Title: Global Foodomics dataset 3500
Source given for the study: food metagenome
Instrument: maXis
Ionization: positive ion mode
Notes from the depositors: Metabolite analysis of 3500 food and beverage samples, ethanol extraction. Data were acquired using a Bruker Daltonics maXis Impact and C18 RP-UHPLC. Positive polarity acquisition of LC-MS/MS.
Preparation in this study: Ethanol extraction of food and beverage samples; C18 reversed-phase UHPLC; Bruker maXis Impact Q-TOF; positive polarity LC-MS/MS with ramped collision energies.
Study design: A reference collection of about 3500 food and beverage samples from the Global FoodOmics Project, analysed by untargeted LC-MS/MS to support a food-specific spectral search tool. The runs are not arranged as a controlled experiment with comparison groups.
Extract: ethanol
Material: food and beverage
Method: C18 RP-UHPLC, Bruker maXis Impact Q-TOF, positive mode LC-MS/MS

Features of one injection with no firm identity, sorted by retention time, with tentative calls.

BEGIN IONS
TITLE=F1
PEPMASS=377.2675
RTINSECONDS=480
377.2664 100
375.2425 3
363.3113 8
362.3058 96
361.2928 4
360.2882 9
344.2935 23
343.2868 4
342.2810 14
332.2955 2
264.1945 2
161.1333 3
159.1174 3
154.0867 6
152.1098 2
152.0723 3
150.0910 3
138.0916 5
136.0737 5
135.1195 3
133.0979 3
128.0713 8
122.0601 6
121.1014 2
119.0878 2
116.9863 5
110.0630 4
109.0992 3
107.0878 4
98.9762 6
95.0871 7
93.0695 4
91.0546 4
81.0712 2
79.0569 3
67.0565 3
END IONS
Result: Composition C21H38NaO4+; not identified further. Another ion of the same compound would help confirm this. Some main peaks are unassigned, so the spectrum may be mixed.

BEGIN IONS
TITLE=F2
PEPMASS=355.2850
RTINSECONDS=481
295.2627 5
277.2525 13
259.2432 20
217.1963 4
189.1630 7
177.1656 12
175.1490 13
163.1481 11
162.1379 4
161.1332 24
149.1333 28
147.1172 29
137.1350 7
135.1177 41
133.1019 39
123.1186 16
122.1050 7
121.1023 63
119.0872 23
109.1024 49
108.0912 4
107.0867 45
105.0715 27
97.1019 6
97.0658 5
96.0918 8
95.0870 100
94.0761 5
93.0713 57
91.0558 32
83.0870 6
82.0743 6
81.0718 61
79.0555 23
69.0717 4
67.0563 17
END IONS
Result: Likely formula C21H38O4 ([M+H]+, ion C21H39O4+).
Assigned peaks: 79.0555 C6H7+; 83.0870 C6H11+; 93.0713 C7H9+; 95.0870 C7H11+; 97.0658 C6H9O+; 97.1019 C7H13+; 107.0867 C8H11+; 109.1024 C8H13+; 121.1023 C9H13+; 133.1019 C10H13+; 135.1177 C10H15+; 147.1172 C11H15+; 149.1333 C11H17+; 161.1332 C12H17+; 163.1481 C12H19+; 175.1490 C13H19+; 177.1656 C13H21+; 259.2432 C19H31+ (C2H8O4 lost)

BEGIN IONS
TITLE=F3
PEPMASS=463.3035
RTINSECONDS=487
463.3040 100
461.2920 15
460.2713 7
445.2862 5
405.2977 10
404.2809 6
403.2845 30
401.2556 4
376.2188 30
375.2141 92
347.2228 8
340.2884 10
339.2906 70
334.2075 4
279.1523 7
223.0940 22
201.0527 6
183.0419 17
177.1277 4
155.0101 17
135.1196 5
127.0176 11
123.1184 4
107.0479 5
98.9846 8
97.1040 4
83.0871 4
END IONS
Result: Neutral losses: C2H4O2 to 403.2845. Candidate ion formulas, none certain: C22H43N2O8+ (65% of fragment height).

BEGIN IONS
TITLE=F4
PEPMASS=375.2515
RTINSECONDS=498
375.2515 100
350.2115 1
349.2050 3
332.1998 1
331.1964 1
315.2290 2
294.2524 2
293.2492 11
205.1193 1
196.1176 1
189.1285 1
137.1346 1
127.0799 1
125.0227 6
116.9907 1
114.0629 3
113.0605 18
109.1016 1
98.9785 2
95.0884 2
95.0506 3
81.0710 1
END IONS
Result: Fragments with one fitting formula: 113.0605 C6H9O2+, 109.1016 C8H13+, 81.0710 C6H9+.

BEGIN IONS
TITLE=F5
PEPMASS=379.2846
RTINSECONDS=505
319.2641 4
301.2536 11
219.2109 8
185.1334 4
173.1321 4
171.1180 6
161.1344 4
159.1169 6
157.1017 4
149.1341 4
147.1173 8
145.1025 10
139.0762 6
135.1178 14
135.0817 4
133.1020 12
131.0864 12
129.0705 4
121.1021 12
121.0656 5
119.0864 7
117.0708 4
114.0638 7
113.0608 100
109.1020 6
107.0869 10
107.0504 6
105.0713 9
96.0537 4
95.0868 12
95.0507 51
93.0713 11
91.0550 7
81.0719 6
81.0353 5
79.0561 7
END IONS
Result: Likely formula C21H40O4 ([M+Na]+, ion C21H40NaO4+). Another ion of the same compound would help confirm this.
Assigned peaks: 91.0550 C7H7+; 93.0713 C7H9+; 95.0507 C6H7O+; 95.0868 C7H11+; 105.0713 C8H9+; 107.0504 C7H7O+; 107.0869 C8H11+; 109.1020 C8H13+; 113.0608 C6H9O2+; 117.0708 C9H9+; 119.0864 C9H11+; 121.0656 C8H9O+; 121.1021 C9H13+; 129.0705 C10H9+; 131.0864 C10H11+; 133.1020 C10H13+; 135.0817 C9H11O+; 135.1178 C10H15+; 139.0762 C8H11O2+; 145.1025 C11H13+; 147.1173 C11H15+; 149.1341 C11H17+; 157.1017 C12H13+; 159.1169 C12H15+; 171.1180 C13H15+; 219.2109 C16H27+

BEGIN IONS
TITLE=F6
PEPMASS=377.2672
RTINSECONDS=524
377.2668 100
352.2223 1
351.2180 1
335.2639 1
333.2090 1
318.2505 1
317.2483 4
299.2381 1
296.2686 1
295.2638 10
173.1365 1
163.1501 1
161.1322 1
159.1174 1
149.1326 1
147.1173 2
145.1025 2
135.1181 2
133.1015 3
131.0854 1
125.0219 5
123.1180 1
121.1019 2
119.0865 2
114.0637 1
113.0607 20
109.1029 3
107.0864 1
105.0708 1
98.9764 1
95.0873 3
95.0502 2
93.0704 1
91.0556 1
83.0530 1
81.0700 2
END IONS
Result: Best ion formula, uncertain: C21H38NaO4+. A better scan would help confirm this.
Assigned peaks: 81.0700 C6H9+; 91.0556 C7H7+; 93.0704 C7H9+; 95.0502 C6H7O+; 105.0708 C8H9+; 107.0864 C8H11+; 113.0607 C6H9O2+; 119.0865 C9H11+; 121.1019 C9H13+; 123.1180 C9H15+; 125.0219 C4H6NaO3+; 131.0854 C10H11+; 133.1015 C10H13+; 135.1181 C10H15+; 145.1025 C11H13+; 147.1173 C11H15+; 149.1326 C11H17+; 159.1174 C12H15+; 299.2381 C21H31O+ (H7NaO3 lost); 377.2668 C21H38NaO4+ (precursor)

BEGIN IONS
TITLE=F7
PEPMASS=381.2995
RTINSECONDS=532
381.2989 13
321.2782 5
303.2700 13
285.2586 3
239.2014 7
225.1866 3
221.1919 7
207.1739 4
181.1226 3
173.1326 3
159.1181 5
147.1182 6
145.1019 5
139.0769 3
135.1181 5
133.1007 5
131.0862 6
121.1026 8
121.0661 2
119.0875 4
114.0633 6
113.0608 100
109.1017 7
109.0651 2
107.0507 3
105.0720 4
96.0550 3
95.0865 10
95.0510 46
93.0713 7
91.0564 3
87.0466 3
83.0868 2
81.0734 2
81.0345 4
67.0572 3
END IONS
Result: Best ion formula, uncertain: C23H41O4+. A better scan would help confirm this.
Assigned peaks: 93.0713 C7H9+; 95.0865 C7H11+; 109.1017 C8H13+; 113.0608 C6H9O2+; 121.1026 C9H13+; 131.0862 C10H11+; 135.1181 C10H15+; 145.1019 C11H13+; 147.1182 C11H15+; 159.1181 C12H15+; 221.1919 C15H25O+; 239.2014 C15H27O2+; 303.2700 C21H35O+ (C2H6O3 lost); 381.2989 C23H41O4+ (precursor)

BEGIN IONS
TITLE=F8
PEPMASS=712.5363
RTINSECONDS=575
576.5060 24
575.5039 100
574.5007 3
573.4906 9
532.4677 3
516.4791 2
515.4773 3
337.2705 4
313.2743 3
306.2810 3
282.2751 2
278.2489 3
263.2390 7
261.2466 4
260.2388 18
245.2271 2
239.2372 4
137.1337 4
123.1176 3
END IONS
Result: Tentatively the lipid HexCer 34:3;O3 (C40H73NO9, [M+H]+).
Assigned peaks: 239.2372 C16H31O+; 260.2388 C18H30N+; 263.2390 C18H31O+; 573.4906 C37H65O4+; 575.5039 C37H67O4+

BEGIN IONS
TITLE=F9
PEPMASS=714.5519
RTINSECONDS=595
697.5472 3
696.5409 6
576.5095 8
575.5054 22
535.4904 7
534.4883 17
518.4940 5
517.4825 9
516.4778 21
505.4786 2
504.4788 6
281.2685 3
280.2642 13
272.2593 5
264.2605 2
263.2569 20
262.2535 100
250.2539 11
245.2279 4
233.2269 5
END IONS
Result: Tentatively the lipid HexCer 34:2;O3 (C40H75NO9, [M+H]+).
Assigned peaks: 233.2269 C17H29+; 250.2539 C17H32N+; 262.2535 C18H32N+; 272.2593 C16H34NO2+; 280.2642 C18H34NO+; 504.4788 C33H62NO2+; 518.4940 C34H64NO2+; 534.4883 C34H64NO3+; 575.5054 C37H67O4+; 696.5409 C40H74NO8+ (H2O lost)

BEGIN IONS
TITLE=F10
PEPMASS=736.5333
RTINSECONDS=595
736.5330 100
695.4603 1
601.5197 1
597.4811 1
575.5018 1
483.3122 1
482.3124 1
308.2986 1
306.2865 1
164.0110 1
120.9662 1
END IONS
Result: Best ion formula, uncertain: C40H75NNaO9+. A better scan would help confirm this.
Assigned peaks: 575.5018 C35H68NaO4+; 597.4811 C38H63NO4+•; 736.5330 C40H75NNaO9+ (precursor)

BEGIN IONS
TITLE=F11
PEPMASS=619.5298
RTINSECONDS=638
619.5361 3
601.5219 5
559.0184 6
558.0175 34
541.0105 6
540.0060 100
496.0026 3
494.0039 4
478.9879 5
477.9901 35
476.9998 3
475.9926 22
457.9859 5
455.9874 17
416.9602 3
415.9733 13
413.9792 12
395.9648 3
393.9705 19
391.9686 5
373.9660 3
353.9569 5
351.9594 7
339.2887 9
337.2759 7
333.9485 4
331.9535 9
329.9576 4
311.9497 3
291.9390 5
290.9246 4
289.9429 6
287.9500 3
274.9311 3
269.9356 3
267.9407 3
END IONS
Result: Best ion formula, uncertain: C39H71O5+. Some main peaks are unassigned, so the spectrum may be mixed.

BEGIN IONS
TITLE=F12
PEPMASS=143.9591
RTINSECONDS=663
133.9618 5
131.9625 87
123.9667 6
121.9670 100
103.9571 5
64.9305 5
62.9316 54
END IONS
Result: Reads as inorganic or metal-containing ion.

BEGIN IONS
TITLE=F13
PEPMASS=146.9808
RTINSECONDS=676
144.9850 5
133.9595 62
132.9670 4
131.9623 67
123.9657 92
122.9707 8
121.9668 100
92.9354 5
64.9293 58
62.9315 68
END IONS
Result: Reads as inorganic or metal-containing ion.

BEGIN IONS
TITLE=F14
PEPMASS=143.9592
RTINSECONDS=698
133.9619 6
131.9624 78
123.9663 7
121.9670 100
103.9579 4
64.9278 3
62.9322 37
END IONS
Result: Reads as inorganic or metal-containing ion.

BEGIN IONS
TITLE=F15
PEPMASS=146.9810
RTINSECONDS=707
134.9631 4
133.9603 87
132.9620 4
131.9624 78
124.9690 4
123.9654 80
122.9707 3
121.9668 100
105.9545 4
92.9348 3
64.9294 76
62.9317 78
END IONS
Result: Reads as inorganic or metal-containing ion.

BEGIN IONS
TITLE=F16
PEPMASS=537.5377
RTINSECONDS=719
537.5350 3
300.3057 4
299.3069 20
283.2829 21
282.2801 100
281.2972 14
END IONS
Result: [M+H]+ of C34H68N2O2; a weak lead is N-[2-(hexadecanoylamino)ethyl]hexadecanamide, CCCCCCCCCCCCCCCC(=O)NCCNC(=O)CCCCCCCCCCCCCCC or something close to it. Class: Fatty Acyls.
Assigned peaks: 281.2972 C18H37N2+; 282.2801 C18H36NO+; 299.3069 C18H39N2O+; 537.5350 C34H69N2O2+ (precursor)
Ranked candidates for C34H68N2O2 [M+H]+: N-[2-(hexadecanoylamino)ethyl]hexadecanamide, CCCCCCCCCCCCCCCC(=O)NCCNC(=O)CCCCCCCCCCCCCCC, p=0.68; something else, p=0.32
